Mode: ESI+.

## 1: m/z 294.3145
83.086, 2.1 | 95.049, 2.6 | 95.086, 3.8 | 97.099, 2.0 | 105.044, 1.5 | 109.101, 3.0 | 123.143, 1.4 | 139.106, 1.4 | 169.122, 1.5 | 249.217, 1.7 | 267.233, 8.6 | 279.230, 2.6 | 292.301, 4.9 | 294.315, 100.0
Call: Tentative composition C20H40N+. This scan alone may not settle the call. RT 5.7 min.

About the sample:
Mass spectrometer: maXis
Study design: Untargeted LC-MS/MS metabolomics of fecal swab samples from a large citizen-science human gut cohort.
Run type: blank
Title: AmericanGut3K dataset
Tags: Fecal
Accession: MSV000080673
